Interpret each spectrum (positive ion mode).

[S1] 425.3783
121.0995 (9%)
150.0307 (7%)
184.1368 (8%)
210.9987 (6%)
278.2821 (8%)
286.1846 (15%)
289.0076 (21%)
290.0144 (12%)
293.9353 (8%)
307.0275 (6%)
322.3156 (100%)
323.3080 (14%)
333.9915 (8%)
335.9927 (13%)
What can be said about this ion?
Ion formula probably C25H49N2O3+. This scan alone may not settle the call. Much of the strong signal is not assigned to this ion. Eluted at 4.9 min.

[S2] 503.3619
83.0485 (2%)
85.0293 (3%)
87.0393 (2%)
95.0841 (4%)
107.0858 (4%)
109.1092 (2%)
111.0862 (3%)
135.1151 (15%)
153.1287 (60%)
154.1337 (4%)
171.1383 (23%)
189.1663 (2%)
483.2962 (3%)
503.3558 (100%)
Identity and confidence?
Ion C27H51O8+, likely [M+H]+ of C27H50O8; structure open. Class: Fatty Acyls. Eluted at 5.1 min.
Possible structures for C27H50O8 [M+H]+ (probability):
CCCCCCCC(CC(=O)O)OC(=O)CC(CCCCCCC)OC1OC(C)C(O)C(O)C1C, p=0.49
something else, p=0.51
Peaks:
85.0293 = C4H5O2+
95.0841 = C7H11+
107.0858 = C8H11+
135.1151 = C10H15+
153.1287 = C10H17O+
171.1383 = C10H19O2+
503.3558 = C27H51O8+ precursor

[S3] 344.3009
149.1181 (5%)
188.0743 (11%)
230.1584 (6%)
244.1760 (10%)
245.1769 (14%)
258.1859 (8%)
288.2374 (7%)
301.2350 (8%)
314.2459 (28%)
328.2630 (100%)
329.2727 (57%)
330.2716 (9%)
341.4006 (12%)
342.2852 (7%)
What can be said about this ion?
Ion formula probably C23H38NO+. Eluted at 7.3 min.
Peaks:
258.1859 = C17H24NO+ loss of C6H14
314.2459 = C21H32NO+ loss of C2H6
328.2630 = C22H34NO+ loss of CH4

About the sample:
Organism or sample type: Pseudomonas aeruginosa
Acquired on: microTOF LC
Study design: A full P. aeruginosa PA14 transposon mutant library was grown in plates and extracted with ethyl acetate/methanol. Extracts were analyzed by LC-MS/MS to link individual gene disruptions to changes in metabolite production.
Extract: ethyl acetate/methanol
Genotype: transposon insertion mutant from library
Strain: PA14
Dataset: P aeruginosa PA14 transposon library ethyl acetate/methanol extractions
Keywords: proteomics
